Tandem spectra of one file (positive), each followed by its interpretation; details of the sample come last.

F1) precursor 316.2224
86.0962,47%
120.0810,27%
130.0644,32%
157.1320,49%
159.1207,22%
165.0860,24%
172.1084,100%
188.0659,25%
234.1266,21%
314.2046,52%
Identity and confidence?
By mass alone: 86.0962 C5H12N+. RT = 187 s

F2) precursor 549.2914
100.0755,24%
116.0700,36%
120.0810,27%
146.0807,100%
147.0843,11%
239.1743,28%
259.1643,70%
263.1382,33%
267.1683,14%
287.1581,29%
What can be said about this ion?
Best ion formula, uncertain: C27H41N4O8+. RT = 211 s.
Annotated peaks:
  263.1382: C14H19N2O3+
  259.1643: C12H23N2O4+
  239.1743: C13H23N2O2+
  146.0807: C6H12NO3+
  120.0810: C8H10N+
  116.0700: C5H10NO2+
  100.0755: C5H10NO+

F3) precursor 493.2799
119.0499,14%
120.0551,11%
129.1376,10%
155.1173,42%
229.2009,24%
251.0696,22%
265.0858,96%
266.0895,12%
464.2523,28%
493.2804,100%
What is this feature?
Tentatively O=C1C2c3cc(ccc3OC2c2ccc(O)cc2)C2CC(O)=NCCCN1CCCCNCCCN2 or a related isomer (C28H36N4O4, [M+H]+). RT = 180 s.
Annotated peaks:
  493.2804: precursor
  464.2523: C27H34N3O4+ (loss of CH3N)
  265.0858: C17H13O3+
  251.0696: C16H11O3+
  229.2009: C11H25N4O+
  155.1173: C8H15N2O+
  129.1376: C7H17N2+
  120.0551: C6H6N3+
Possible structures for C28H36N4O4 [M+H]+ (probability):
  O=C1C2c3cc(ccc3OC2c2ccc(O)cc2)C2CC(O)=NCCCN1CCCCNCCCN2: 0.35
  O=C1CC2NCCCNCCCCN(CCCN1)C(=O)C=Cc1ccc(O)c(c1)Oc1ccc2cc1: 0.12
  O=C1CC2NCCCNCCCCN(CCCN1)C(=O)C1c3c(cccc32)OC1c1ccc(O)cc1: 0.11
  O=C1CC2NCCCCNCCCN(CCCN1)C(=O)C1c3cc2ccc3OC1c1ccc(O)cc1: 0.06
  other: 0.36

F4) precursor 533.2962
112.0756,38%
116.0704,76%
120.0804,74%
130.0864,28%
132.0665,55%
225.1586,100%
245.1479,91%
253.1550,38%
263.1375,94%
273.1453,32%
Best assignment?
Ion C27H41N4O7+, likely [M+H]+ of C27H40N4O7; structure open. RT = 207 s.
Annotated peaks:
  263.1375: C14H19N2O3+
  253.1550: C13H21N2O3+
  225.1586: C12H21N2O2+
  130.0864: C6H12NO2+
  120.0804: C8H10N+
  116.0704: C5H10NO2+
  112.0756: C6H10NO+

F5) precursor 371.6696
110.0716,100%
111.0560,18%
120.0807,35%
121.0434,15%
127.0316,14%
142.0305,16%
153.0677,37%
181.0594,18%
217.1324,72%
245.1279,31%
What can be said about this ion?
By mass alone: 120.0807 C8H10N+. RT = 192 s

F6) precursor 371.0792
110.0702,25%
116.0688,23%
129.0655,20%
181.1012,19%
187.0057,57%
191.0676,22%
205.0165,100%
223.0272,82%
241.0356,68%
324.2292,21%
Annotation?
Best ion formula, uncertain: C19H16ClN2O4+. A better scan would help confirm this. RT = 174 s

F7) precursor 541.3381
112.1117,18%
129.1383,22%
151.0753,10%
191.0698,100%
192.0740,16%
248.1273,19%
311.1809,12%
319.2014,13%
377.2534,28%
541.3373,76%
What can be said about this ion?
Ion C30H45N4O5+, likely [M+H]+ of C30H44N4O5; structure open. RT = 175 s.
Annotated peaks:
  541.3373: precursor
  377.2534: C20H33N4O3+
  319.2014: C18H27N2O3+
  248.1273: C14H18NO3+
  191.0698: C11H11O3+
  151.0753: C9H11O2+
  129.1383: C7H17N2+
  112.1117: C7H14N+

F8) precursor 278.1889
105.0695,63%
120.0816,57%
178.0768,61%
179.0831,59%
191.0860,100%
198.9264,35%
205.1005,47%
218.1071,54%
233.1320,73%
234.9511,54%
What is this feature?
Best ion formula, uncertain: C20H24N+. Much of the strong signal is not assigned to this ion. RT = 198 s

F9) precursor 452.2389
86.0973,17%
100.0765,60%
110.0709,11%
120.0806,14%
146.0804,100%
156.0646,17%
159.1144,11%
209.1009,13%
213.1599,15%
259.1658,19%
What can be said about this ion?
Best ion formula, uncertain: C22H34N3O7+. A better scan would help confirm this. RT = 199 s.
Annotated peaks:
  213.1599: C11H21N2O2+
  209.1009: C8H17O6+
  156.0646: C7H10NO3+
  146.0804: C6H12NO3+
  120.0806: C8H10N+
  110.0709: C5H8N3+
Possible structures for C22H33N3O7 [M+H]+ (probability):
  CCC(C)C(NC(=O)C(NC(=O)C(C)O)C(C)O)C(=O)NC(Cc1ccccc1)C(=O)O (in silico): 0.08
  CCC(C)C(NC(=O)C(Cc1ccccc1)NC(=O)C(NC(=O)C(C)O)C(C)O)C(=O)O (in silico): 0.04
  other: 0.88

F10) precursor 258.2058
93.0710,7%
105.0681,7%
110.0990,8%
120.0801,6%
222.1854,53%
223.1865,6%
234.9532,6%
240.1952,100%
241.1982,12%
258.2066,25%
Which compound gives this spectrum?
Ion C14H28NO3+, likely [M+H]+ of C14H27NO3; structure open. RT = 179 s.
Annotated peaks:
  258.2066: precursor
  240.1952: C14H26NO2+ (loss of H2O)
  222.1854: C14H24NO+ (loss of 2 H2O)
  120.0801: C8H10N+

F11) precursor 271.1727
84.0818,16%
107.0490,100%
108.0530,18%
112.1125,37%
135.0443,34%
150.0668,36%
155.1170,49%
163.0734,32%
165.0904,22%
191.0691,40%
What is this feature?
No annotation. RT = 175 s

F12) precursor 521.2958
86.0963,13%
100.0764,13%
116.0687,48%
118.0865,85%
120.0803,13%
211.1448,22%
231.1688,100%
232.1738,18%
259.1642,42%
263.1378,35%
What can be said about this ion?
Best ion formula, uncertain: C26H41N4O7+. RT = 206 s.
Annotated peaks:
  263.1378: C14H19N2O3+
  259.1642: C12H23N2O4+
  120.0803: C8H10N+
  118.0865: C5H12NO2+
  100.0764: C5H10NO+
  86.0963: C5H12N+

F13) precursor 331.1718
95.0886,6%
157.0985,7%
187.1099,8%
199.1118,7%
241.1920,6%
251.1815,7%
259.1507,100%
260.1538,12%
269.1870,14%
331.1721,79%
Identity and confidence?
Best ion formula, uncertain: C14H28NaO7+. RT = 213 s.
Annotated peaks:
  331.1721: precursor
  259.1507: C11H24NaO5+ (loss of C3H4O2)

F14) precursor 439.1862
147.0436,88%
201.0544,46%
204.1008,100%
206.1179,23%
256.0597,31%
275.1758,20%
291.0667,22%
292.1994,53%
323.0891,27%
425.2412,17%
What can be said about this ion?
Best ion formula, uncertain: C24H27N2O6+. A better scan would help confirm this. RT = 199 s.
Annotated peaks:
  275.1758: C16H23N2O2+
  256.0597: C14H10NO4+
  206.1179: C12H16NO2+
  204.1008: C12H14NO2+
  201.0544: C12H9O3+
  147.0436: C9H7O2+

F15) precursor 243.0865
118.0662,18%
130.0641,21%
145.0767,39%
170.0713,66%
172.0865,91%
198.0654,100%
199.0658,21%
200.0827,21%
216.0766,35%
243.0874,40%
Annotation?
[M+H]+ of C12H10N4O2, probably lumichrome, Cc1cc2nc3[nH]c(=O)[nH]c(=O)c3nc2cc1C. RT = 212 s.
Annotated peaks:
  243.0874: precursor
  216.0766: C11H10N3O2+ (loss of HCN)
  198.0654: C11H8N3O+ (loss of CH3NO)
  172.0865: C10H10N3+ (loss of C2HNO2)
  170.0713: C10H8N3+ (loss of C2H3NO2)
  145.0767: C9H9N2+ (loss of C3H2N2O2)
  130.0641: C9H8N+
Possible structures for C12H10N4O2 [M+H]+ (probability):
  lumichrome, Cc1cc2nc3[nH]c(=O)[nH]c(=O)c3nc2cc1C: 0.90
  other: 0.10

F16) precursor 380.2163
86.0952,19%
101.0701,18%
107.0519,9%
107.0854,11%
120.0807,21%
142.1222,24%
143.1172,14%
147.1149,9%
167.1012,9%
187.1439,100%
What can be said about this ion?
Tentatively Thr-Ile-Phe, CCC(C)C(NC(=O)C(N)C(C)O)C(=O)NC(Cc1ccccc1)C(=O)O or a related isomer (C19H29N3O5, [M+H]+). A better scan would help confirm this. RT = 192 s.
Annotated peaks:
  187.1439: C9H19N2O2+
  143.1172: C7H15N2O+
  142.1222: C8H16NO+
  120.0807: C8H10N+
  107.0854: C8H11+
  101.0701: C4H9N2O+
Possible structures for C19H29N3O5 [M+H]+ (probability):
  Thr-Ile-Phe, CCC(C)C(NC(=O)C(N)C(C)O)C(=O)NC(Cc1ccccc1)C(=O)O: 0.07
  Ile-Thr-Phe, CCC(C)C(N)C(=O)NC(C(=O)NC(Cc1ccccc1)C(=O)O)C(C)O: 0.04
  Leu-Thr-Phe, CC(C)CC(N)C(=O)NC(C(=O)NC(Cc1ccccc1)C(=O)O)C(C)O: 0.04
  Thr-Leu-Phe, CC(C)CC(NC(=O)C(N)C(C)O)C(=O)NC(Cc1ccccc1)C(=O)O: 0.03
  other: 0.82

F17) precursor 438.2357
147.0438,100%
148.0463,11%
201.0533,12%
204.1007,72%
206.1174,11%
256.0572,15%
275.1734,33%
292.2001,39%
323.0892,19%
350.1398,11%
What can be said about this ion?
Tentatively Dicoumaroyl Spermidine, O=C(C=Cc1ccc(O)cc1)NCCCCNCCCNC(=O)C=Cc1ccc(O)cc1 (C25H31N3O4, [M+H]+). RT = 196 s.
Annotated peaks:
  206.1174: C12H16NO2+
  204.1007: C12H14NO2+
  201.0533: C12H9O3+
  147.0438: C9H7O2+
Possible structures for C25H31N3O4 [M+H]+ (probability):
  Dicoumaroyl Spermidine, O=C(C=Cc1ccc(O)cc1)NCCCCNCCCNC(=O)C=Cc1ccc(O)cc1: 0.51
  O=C1CC(c2ccc(O)cc2)NCCCN(C(=O)C=Cc2ccc(O)cc2)CCCCN1: 0.18
  other: 0.31

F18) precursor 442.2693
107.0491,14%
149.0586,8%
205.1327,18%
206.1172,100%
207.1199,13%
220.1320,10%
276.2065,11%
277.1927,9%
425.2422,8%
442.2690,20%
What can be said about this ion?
Ion C25H36N3O4+, likely [M+H]+ of C25H35N3O4; structure open. RT = 187 s.
Annotated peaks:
  442.2690: precursor
  425.2422: C25H33N2O4+ (loss of NH3)
  276.2065: C16H26N3O+
  220.1320: C13H18NO2+
  206.1172: C12H16NO2+
  205.1327: C12H17N2O+
  149.0586: C9H9O2+
  107.0491: C7H7O+
Possible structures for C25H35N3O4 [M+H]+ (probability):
  NCCCCN(CCCNC(=O)CCc1ccc(O)cc1)C(=O)CCc1ccc(O)cc1 (in silico): 0.11
  O=C(CCc1ccc(O)cc1)NCCCCNCCCNC(=O)CCc1ccc(O)cc1 (in silico): 0.05
  other: 0.84

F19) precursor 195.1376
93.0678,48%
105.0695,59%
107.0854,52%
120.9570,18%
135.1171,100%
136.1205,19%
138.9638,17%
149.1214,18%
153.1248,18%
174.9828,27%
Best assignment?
The ion is C12H19O2+. Much of the strong signal is not assigned to this ion. RT = 180 s

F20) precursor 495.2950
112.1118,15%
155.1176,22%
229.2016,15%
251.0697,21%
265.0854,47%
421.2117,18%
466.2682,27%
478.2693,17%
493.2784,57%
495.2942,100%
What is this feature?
Best ion formula, uncertain: C28H39N4O4+. A better scan would help confirm this. RT = 178 s.
Annotated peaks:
  495.2942: precursor
  478.2693: C28H36N3O4+ (loss of NH3)
  466.2682: C27H36N3O4+ (loss of CH3N)
  421.2117: C25H29N2O4+ (loss of C3H10N2)
  265.0854: C17H13O3+
  251.0697: C16H11O3+
  229.2016: C11H25N4O+
  155.1176: C8H15N2O+
  112.1118: C7H14N+

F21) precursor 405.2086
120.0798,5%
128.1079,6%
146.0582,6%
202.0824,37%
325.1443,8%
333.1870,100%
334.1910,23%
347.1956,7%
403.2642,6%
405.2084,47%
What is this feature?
Ion C17H34NaO9+, likely [M+Na]+ of C17H34O9; structure open. A better scan would help confirm this. RT = 210 s.
Annotated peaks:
  405.2084: precursor
  333.1870: C14H30NaO7+ (loss of C3H4O2)
Possible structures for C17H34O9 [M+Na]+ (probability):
  CCOCCOCCOCCOCCOCCOCCOCCC(=O)O: 0.19
  other: 0.81

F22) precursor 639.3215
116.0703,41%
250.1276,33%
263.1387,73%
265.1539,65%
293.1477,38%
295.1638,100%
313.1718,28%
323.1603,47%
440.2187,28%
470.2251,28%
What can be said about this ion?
Best ion formula, uncertain: C30H47N4O11+. RT = 196 s.
Annotated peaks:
  470.2251: C22H34N2O9+•
  440.2187: C26H32O6+•
  323.1603: C16H23N2O5+
  313.1718: C10H25N4O7+
  295.1638: C15H23N2O4+
  265.1539: C14H21N2O3+
  263.1387: C14H19N2O3+
  250.1276: C10H20NO6+
  116.0703: C5H10NO2+
Possible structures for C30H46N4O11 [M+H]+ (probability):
  CC(C)CC(NC(=O)C(NCC(=O)C(O)C(O)C(O)CO)C(C)O)C(=O)NC(Cc1ccccc1)C(=O)N1CCCC1C(=O)O (in silico): 0.11
  CCC(C)C(NC(=O)C(NCC(=O)C(O)C(O)C(O)CO)C(C)O)C(=O)NC(Cc1ccccc1)C(=O)N1CCCC1C(=O)O (in silico): 0.06
  other: 0.83

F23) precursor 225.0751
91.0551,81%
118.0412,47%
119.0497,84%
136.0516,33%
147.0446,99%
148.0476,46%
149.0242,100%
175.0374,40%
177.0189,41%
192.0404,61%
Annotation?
The ion is C11H13O5+. A better scan would help confirm this. RT = 194 s

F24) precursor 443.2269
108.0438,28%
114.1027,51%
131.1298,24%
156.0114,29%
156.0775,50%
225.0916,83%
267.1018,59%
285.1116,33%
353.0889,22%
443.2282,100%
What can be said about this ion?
Best ion formula, uncertain: C23H31N4O5+. A better scan would help confirm this. RT = 205 s.
Annotated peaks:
  443.2282: precursor
  285.1116: C17H17O4+
  267.1018: C17H15O3+
  114.1027: C5H12N3+
  108.0438: C6H6NO+

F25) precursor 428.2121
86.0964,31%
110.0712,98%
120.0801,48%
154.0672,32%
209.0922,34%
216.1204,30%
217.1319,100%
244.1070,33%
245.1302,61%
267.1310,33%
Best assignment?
By mass alone: 120.0801 C8H10N+, 110.0712 C5H8N3+, 86.0964 C5H12N+. RT = 205 s

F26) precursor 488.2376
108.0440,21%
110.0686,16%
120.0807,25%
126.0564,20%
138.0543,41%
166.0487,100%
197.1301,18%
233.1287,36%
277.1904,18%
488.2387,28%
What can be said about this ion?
By mass alone: 138.0543 C7H8NO2+, 120.0807 C8H10N+, 108.0440 C6H6NO+. RT = 212 s

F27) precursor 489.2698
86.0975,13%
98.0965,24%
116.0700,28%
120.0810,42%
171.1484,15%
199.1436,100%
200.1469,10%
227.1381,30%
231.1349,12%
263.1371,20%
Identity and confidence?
Best ion formula, uncertain: C25H37N4O6+. A better scan would help confirm this. RT = 204 s.
Annotated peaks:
  227.1381: C11H19N2O3+
  199.1436: C10H19N2O2+
  171.1484: C9H19N2O+
  120.0810: C8H10N+
  116.0700: C5H10NO2+
  98.0965: C6H12N+

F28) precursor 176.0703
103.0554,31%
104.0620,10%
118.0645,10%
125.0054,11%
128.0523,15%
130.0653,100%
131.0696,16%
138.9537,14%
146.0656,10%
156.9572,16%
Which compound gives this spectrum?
Ion C10H10NO2+, likely [M+H]+ of C10H9NO2; structure open. RT = 207 s

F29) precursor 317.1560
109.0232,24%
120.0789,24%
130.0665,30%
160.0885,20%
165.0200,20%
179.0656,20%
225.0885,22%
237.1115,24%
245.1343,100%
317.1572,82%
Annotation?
No annotation. RT = 193 s

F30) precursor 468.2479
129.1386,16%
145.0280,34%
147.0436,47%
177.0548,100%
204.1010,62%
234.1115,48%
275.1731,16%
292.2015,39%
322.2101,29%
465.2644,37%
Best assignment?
Tentatively COc1cc(C=CC(=O)NCCCCNCCCNC(=O)C=Cc2ccc(O)cc2)ccc1O or a related isomer (C26H33N3O5, [M+H]+). RT = 205 s.
Annotated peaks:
  292.2015: C16H26N3O2+
  234.1115: C13H16NO3+
  204.1010: C12H14NO2+
  177.0548: C10H9O3+
  147.0436: C9H7O2+
  145.0280: C9H5O2+
  129.1386: C7H17N2+
Possible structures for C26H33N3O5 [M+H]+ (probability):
  COc1cc(C=CC(=O)NCCCCNCCCNC(=O)C=Cc2ccc(O)cc2)ccc1O: 0.06
  COc1cc(C=CC(=O)NCCCNCCCCNC(=O)C=Cc2ccc(O)cc2)ccc1O: 0.05
  COc1cc(C=CC(=O)N(CCCCN)CCCNC(=O)C=Cc2ccc(O)cc2)ccc1O: 0.04
  COc1cc(C=CC(=O)N(CCCN)CCCCNC(=O)C=Cc2ccc(O)cc2)ccc1O: 0.04
  COc1cc(C=CC(=O)NCCCN(CCCCN)C(=O)C=Cc2ccc(O)cc2)ccc1O: 0.03
  other: 0.78

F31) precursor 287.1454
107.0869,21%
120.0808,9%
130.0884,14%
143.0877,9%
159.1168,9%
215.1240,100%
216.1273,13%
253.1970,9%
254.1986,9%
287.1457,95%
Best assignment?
Ion C12H24NaO6+, likely [M+Na]+ of C12H24O6; structure open. A better scan would help confirm this. RT = 195 s.
Annotated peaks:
  287.1457: precursor
  215.1240: C9H20NaO4+ (loss of C3H4O2)
Possible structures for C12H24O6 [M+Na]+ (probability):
  3-[2-[2-(2-propoxyethoxy)ethoxy]ethoxy]propanoic acid, CCCOCCOCCOCCOCCC(=O)O: 0.23
  CC(O)COC(C)COC(C)COC(C)C(=O)O (in silico): 0.04
  CC(C)OCCOCCOCCOCCC(=O)O: 0.03
  other: 0.70

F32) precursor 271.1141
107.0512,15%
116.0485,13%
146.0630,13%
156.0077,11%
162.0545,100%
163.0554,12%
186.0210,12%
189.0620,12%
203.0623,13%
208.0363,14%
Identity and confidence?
Best ion formula, uncertain: C11H20NaO6+. This spectrum alone may not be enough to confirm it. Much of the strong signal is not assigned to this ion. RT = 201 s

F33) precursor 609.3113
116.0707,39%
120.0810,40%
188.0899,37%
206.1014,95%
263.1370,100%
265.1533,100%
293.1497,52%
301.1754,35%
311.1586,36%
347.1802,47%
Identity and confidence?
Ion C29H45N4O10+, likely [M+H]+ of C29H44N4O10; structure open. RT = 206 s.
Annotated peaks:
  347.1802: C15H27N2O7+
  311.1586: C15H23N2O5+
  301.1754: C14H25N2O5+
  293.1497: C15H21N2O4+
  265.1533: C14H21N2O3+
  206.1014: C8H16NO5+
  120.0810: C8H10N+
  116.0707: C5H10NO2+

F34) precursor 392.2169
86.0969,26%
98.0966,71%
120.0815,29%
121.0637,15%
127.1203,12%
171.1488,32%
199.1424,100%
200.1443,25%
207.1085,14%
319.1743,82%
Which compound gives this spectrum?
Best ion formula, uncertain: C20H30N3O5+. A better scan would help confirm this. RT = 191 s

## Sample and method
Organism or sample type: Mus musculus
Acquired on: maXis
Sample metadata: time: day after treatment: d16; treatment: drinking water only (control); treatment stage: Post-treatment; method: C18 reverse phase, positive ESI LC-MS/MS; material: feces
Repository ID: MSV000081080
